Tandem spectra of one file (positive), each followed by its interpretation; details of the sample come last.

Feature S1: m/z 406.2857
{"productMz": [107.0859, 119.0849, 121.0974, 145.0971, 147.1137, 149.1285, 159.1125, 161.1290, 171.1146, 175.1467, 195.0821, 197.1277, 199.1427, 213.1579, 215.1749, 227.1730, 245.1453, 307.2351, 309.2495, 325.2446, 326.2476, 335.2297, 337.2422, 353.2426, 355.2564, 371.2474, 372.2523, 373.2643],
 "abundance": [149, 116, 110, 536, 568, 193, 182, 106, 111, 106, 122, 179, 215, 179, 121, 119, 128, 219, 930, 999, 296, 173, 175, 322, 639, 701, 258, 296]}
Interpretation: Losses from the precursor: H2O + NH3 to 371.2474. Fragments with one fitting formula: 107.0859 C8H11+. Observed at 5.8 min.

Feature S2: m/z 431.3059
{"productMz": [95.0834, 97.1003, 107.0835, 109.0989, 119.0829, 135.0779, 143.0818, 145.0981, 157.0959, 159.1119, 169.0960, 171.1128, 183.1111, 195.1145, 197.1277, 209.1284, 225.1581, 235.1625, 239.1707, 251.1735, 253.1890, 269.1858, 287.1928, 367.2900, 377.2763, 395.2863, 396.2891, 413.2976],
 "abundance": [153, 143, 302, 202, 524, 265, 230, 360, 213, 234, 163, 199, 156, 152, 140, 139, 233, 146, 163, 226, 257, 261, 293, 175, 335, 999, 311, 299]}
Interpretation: Losses from the precursor: H2O to 413.2976, 2 H2O to 395.2863, 3 H2O to 377.2763, CH2O2 + H2O to 367.2900. Fragments with one fitting formula: 97.1003 C7H13+. Observed at 5.8 min.

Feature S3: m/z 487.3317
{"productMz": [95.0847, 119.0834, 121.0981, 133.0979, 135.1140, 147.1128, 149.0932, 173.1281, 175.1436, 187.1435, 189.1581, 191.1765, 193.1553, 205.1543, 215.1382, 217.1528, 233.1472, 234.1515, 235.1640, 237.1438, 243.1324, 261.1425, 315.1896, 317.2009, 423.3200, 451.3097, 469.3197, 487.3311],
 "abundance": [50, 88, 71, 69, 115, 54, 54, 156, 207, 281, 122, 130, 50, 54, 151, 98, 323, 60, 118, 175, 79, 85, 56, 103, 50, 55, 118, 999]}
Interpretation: Losses from the precursor: H2O to 469.3197, 2 H2O to 451.3097. Observed at 6.0 min.

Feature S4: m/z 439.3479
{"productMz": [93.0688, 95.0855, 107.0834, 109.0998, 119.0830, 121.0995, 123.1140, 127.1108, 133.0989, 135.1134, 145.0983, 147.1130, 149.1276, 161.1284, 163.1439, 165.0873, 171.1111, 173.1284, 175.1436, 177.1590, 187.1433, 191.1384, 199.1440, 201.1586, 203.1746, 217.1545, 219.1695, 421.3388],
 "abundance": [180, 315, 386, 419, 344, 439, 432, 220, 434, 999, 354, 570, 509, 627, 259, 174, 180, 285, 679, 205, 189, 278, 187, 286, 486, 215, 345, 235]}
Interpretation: Losses from the precursor: H2O to 421.3388. Fragments with one fitting formula: 95.0855 C7H11+. Ranked ion formulas (unconfirmed): C25H47N2O4+ (score 0.33, explains 81%). Observed at 6.5 min.

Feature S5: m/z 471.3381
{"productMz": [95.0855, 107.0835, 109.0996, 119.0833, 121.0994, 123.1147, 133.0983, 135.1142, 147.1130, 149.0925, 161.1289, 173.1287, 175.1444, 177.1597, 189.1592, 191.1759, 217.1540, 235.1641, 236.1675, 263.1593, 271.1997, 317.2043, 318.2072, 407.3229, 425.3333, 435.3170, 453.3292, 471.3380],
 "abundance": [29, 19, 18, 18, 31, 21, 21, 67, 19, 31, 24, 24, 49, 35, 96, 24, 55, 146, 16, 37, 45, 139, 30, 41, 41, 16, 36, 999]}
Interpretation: Losses from the precursor: H2O to 453.3292, 2 H2O to 435.3170, CH2O2 to 425.3333, CH2O2 + H2O to 407.3229. Fragments with one fitting formula: 95.0855 C7H11+. Ranked ion formulas (unconfirmed): C25H47N2O6+ (score 0.18, explains 86%). Observed at 6.9 min.

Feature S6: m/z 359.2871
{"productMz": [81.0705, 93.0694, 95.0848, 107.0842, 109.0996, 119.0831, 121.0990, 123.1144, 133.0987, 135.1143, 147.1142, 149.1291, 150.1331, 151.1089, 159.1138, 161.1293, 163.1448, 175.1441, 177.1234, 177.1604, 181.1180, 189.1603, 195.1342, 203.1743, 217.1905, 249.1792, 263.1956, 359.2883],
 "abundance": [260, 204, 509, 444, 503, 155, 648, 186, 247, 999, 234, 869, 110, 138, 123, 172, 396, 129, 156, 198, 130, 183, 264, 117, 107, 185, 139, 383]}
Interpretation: Fragments with one fitting formula: 81.0705 C6H9+. Observed at 6.9 min.

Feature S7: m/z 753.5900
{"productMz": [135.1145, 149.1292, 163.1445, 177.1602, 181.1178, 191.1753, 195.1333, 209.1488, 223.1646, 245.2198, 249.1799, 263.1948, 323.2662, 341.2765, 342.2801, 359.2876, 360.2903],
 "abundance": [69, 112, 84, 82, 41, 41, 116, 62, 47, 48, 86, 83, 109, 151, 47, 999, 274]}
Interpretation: Ranked ion formulas (unconfirmed): C43H82N2O6P+ (score 0.10, explains 96%). Observed at 7.0 min.

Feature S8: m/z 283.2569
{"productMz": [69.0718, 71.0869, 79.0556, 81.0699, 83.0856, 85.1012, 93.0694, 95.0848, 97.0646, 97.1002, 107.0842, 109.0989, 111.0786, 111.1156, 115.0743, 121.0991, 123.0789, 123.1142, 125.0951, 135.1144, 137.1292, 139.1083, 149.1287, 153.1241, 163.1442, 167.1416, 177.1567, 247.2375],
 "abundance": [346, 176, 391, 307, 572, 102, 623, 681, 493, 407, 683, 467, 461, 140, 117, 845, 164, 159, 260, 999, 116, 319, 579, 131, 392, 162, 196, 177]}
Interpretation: Losses from the precursor: 2 H2O to 247.2375. Fragments with one fitting formula: 83.0856 C6H11+, 81.0699 C6H9+, 79.0556 C6H7+, 71.0869 C5H11+. Observed at 7.1 min.

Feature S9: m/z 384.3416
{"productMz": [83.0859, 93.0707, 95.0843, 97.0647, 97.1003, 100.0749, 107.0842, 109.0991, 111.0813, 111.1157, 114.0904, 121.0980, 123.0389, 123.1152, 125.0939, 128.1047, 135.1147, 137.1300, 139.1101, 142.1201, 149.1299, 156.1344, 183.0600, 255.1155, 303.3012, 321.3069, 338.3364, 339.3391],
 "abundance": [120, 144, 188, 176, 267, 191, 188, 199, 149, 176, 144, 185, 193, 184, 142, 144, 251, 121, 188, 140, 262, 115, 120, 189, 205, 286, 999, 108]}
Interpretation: Losses from the precursor: CH2O2 to 338.3364. Fragments with one fitting formula: 111.1157 C8H15+, 97.1003 C7H13+, 93.0707 C7H9+, 83.0859 C6H11+. Observed at 8.5 min.

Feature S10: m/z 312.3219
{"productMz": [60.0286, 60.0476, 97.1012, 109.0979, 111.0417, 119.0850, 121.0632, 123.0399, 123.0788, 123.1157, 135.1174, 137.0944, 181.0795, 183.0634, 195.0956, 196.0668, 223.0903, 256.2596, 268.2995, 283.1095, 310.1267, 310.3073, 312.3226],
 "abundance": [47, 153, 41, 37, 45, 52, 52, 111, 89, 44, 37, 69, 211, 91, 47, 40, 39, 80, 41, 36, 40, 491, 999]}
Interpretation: Losses from the precursor: C4H8 to 256.2596. Fragments with one fitting formula: 97.1012 C7H13+. Observed at 9.1 min.

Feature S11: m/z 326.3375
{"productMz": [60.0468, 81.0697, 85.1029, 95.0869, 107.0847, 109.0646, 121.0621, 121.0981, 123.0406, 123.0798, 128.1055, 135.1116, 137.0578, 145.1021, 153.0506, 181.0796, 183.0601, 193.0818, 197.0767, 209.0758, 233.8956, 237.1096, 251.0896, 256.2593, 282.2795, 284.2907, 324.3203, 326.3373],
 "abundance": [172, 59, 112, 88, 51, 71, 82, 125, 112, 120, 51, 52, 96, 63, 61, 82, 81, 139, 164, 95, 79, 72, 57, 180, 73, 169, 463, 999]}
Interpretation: Losses from the precursor: C3H6 to 284.2907. Fragments with one fitting formula: 95.0869 C7H11+. Observed at 9.3 min.

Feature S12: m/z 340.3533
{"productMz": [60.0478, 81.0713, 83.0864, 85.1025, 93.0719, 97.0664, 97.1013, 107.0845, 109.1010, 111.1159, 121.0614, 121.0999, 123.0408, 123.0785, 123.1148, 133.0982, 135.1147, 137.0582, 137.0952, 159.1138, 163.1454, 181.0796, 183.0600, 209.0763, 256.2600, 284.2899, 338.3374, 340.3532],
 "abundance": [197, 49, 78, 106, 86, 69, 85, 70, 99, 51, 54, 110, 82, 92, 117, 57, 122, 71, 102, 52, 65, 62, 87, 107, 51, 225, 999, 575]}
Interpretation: Tentative composition C22H46NO+. A better scan would help confirm this. Much of the strong signal is not assigned to this ion. Observed at 9.5 min.

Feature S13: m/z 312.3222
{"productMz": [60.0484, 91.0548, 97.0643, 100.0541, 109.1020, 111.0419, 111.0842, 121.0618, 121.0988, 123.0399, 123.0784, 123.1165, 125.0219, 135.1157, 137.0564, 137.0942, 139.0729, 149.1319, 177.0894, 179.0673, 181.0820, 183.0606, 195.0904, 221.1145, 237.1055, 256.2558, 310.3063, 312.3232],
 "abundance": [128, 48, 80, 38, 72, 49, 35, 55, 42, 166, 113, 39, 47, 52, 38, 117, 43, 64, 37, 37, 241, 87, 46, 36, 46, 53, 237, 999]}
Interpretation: Tentative composition C20H42NO+. A better scan would help confirm this. Much of the strong signal is not assigned to this ion. Observed at 9.6 min.

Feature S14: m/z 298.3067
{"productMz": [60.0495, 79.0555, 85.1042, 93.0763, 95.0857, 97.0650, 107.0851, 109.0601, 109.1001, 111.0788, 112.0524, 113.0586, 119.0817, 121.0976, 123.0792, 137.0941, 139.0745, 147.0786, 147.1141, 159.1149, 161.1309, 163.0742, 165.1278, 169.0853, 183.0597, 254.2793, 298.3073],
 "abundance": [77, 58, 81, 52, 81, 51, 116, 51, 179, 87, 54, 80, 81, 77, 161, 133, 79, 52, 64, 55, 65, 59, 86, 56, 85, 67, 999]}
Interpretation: Tentative composition C19H40NO+. A better scan would help confirm this. Observed at 9.8 min.

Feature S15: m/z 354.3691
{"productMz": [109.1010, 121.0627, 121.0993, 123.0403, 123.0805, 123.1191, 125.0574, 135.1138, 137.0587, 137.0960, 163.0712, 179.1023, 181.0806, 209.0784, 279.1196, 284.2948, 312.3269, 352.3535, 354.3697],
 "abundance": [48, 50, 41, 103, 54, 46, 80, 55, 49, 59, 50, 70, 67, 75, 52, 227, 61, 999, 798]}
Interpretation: Composition C23H48NO+; not identified further. A better scan would help confirm this. Observed at 9.9 min.

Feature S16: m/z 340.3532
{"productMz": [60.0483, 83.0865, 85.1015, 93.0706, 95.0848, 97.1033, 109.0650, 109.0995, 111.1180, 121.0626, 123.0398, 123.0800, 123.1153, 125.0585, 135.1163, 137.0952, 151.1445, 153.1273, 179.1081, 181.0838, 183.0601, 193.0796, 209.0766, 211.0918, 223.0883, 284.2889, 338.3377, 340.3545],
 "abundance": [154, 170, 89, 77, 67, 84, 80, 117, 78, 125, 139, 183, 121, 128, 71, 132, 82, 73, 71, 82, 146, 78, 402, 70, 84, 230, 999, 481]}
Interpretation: Composition C22H46NO+; not identified further. A better scan would help confirm this. Much of the strong signal is not assigned to this ion. Observed at 10.0 min.

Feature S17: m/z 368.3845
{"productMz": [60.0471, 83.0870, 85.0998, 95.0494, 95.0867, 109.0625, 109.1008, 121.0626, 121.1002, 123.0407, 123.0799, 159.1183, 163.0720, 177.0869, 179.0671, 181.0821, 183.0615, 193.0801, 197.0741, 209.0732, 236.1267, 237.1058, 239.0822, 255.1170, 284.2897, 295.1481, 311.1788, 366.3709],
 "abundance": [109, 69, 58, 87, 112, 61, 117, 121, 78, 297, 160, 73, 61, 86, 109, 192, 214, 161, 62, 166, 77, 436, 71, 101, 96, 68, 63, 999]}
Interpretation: Fragments with one fitting formula: 95.0867 C7H11+, 85.0998 C6H13+. Observed at 10.0 min.

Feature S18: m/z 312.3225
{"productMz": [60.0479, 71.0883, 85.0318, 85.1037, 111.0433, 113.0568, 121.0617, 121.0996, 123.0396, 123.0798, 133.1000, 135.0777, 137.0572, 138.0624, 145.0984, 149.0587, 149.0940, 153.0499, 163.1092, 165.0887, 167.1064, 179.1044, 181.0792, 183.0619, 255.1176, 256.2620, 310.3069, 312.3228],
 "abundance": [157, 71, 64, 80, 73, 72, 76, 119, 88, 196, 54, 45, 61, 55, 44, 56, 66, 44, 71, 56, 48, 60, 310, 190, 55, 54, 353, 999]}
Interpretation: Tentative composition C20H42NO+. A better scan would help confirm this. Observed at 10.2 min.

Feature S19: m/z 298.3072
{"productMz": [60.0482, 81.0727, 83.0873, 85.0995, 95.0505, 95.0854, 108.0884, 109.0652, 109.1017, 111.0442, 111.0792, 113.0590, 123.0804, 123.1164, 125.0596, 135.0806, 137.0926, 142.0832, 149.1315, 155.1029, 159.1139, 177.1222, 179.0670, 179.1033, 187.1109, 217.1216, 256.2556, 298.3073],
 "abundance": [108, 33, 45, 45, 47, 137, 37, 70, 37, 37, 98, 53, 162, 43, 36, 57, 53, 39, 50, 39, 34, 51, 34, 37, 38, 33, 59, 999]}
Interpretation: Composition C19H40NO+; not identified further. A better scan would help confirm this. Observed at 10.3 min.

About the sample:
Species: Homo sapiens
Instrument: maXis
Preparation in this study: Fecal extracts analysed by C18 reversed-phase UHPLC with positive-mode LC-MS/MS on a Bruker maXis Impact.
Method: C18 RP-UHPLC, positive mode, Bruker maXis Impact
Material: feces
Time: post supplementation
Treatment: ketone supplementation with ketogenic diet
Dataset: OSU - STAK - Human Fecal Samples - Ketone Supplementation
